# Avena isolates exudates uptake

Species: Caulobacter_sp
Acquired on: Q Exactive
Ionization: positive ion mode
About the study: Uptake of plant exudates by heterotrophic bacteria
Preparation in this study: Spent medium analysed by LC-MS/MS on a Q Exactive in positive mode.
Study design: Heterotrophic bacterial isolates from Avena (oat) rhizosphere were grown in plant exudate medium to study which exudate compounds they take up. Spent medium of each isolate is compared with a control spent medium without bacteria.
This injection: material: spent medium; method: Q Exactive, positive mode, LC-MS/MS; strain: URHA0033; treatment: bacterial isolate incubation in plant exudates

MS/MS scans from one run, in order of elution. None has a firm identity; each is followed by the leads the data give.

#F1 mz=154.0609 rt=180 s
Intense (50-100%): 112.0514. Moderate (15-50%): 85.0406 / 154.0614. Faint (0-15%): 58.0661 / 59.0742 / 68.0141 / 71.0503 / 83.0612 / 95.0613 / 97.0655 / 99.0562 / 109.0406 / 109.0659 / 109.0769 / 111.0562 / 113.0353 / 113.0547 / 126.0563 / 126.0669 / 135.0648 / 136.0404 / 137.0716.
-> By mass alone: 111.0562 C5H7N2O+, 99.0562 C4H7N2O+, 95.0613 C5H7N2+, 85.0406 C3H5N2O+. No formula scored well. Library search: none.

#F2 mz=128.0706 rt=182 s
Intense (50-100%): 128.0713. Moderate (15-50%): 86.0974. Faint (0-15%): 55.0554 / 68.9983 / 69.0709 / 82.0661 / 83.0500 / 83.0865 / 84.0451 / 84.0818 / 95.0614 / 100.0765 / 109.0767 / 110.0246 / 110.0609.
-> By mass alone: 110.0609 C6H8NO+, 100.0765 C5H10NO+, 84.0818 C5H10N+, 83.0500 C5H7O+, 82.0661 C5H8N+, 69.0709 C5H9+. No formula scored well. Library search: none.

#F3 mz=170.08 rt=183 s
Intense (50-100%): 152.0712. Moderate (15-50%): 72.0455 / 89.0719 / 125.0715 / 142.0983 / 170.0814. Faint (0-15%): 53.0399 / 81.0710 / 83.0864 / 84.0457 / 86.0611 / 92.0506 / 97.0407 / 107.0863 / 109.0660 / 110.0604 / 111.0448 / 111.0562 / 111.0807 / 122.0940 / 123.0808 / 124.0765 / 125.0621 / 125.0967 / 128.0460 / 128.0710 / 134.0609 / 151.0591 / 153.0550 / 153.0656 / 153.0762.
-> By mass alone: 125.0715 C6H9N2O+, 89.0719 C3H9N2O+, 86.0611 C4H8NO+, 72.0455 C3H6NO+. No formula scored well. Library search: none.

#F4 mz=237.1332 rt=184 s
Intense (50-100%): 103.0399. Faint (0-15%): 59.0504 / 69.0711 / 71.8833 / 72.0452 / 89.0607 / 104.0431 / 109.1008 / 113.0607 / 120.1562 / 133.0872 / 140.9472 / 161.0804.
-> By mass alone: 103.0399 C4H7O3+. No formula scored well. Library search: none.

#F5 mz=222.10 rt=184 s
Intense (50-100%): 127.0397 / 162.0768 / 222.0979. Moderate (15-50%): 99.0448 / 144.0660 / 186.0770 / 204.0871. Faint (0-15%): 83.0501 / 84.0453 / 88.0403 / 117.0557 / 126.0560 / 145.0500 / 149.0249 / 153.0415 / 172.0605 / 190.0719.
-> By mass alone: 99.0448 C5H7O2+, 88.0403 C3H6NO2+. No formula scored well. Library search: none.

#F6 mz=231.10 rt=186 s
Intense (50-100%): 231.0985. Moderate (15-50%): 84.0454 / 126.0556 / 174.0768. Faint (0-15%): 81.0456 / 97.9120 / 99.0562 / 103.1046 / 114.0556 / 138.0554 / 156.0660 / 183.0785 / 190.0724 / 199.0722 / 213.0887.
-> By mass alone: 126.0556 C6H8NO2+, 114.0556 C5H8NO2+, 99.0562 C4H7N2O+, 84.0454 C4H6NO+, 81.0456 C4H5N2+. Possible markers: 84.0454 (glutamate or glutamine fragment). No formula scored well. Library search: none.

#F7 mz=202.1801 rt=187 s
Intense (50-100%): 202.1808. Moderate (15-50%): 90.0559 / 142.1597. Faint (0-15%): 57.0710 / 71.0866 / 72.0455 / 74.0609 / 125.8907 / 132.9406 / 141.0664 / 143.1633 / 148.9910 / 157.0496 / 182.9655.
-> By mass alone: 142.1597 C9H20N+, 90.0559 C3H8NO2+, 72.0455 C3H6NO+, 71.0866 C5H11+, 57.0710 C4H9+. No formula scored well. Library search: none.

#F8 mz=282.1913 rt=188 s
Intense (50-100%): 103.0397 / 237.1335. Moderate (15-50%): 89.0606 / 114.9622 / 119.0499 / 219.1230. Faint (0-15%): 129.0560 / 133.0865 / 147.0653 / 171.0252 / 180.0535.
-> By mass alone: 133.0865 C6H13O3+, 89.0606 C4H9O2+. Possible markers: 89.0606 (polyethylene glycol unit). No formula scored well. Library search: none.

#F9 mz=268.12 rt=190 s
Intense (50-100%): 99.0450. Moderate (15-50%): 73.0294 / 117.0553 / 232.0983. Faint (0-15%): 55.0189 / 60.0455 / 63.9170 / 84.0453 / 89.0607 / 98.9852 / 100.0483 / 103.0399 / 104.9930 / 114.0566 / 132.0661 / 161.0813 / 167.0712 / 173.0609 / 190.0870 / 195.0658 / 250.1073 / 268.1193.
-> By mass alone: 132.0661 C5H10NO3+, 117.0553 C5H9O3+, 103.0399 C4H7O3+, 99.0450 C5H7O2+, 89.0607 C4H9O2+, 84.0453 C4H6NO+, 73.0294 C3H5O2+. No formula scored well. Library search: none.

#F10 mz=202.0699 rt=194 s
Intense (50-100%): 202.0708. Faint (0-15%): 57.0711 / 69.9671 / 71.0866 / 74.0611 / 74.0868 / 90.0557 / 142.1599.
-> By mass alone: 90.0557 C3H8NO2+, 74.0611 C3H8NO+. No formula scored well. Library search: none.

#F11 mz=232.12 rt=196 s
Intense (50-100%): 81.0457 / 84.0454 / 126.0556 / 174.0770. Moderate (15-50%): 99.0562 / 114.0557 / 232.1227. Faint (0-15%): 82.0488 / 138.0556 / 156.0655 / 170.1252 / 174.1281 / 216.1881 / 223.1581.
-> By mass alone: 174.1281 C12H16N+, 126.0556 C6H8NO2+, 114.0557 C5H8NO2+, 99.0562 C4H7N2O+, 84.0454 C4H6NO+, 81.0457 C4H5N2+. Possible markers: 84.0454 (glutamate or glutamine fragment). No formula scored well. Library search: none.

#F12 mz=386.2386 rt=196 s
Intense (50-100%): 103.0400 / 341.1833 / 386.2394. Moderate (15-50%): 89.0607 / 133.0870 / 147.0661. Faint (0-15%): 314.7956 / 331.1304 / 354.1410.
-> By mass alone: 133.0870 C6H13O3+, 103.0400 C4H7O3+, 89.0607 C4H9O2+. Possible markers: 133.0870 (polyethylene glycol unit), 89.0607 (polyethylene glycol unit). No formula scored well. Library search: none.

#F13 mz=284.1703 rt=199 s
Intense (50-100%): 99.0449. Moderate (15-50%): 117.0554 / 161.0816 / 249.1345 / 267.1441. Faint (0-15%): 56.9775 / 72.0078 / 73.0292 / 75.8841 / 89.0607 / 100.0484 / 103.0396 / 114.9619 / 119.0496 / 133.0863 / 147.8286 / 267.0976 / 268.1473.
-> By mass alone: 99.0449 C5H7O2+, 89.0607 C4H9O2+, 73.0292 C3H5O2+. No formula scored well. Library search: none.

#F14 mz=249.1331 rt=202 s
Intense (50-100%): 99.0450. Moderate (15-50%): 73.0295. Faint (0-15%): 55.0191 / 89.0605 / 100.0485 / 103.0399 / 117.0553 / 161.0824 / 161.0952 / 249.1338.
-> By mass alone: 117.0553 C5H9O3+, 99.0450 C5H7O2+, 89.0605 C4H9O2+, 73.0295 C3H5O2+. No formula scored well. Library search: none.

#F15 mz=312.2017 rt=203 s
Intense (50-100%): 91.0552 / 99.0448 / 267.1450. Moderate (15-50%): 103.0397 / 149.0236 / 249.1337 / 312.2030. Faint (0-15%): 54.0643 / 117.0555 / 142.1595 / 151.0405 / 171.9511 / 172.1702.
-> By mass alone: 142.1595 C9H20N+, 103.0397 C4H7O3+, 99.0448 C5H7O2+, 91.0552 C7H7+. Possible markers: 91.0552 (benzyl or tropylium). No formula scored well. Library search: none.

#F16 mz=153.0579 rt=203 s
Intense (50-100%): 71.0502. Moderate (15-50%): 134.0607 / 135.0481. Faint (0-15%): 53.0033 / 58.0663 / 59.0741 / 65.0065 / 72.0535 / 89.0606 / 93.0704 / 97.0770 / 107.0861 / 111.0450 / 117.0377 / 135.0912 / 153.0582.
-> By mass alone: 89.0606 C4H9O2+. No formula scored well. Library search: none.
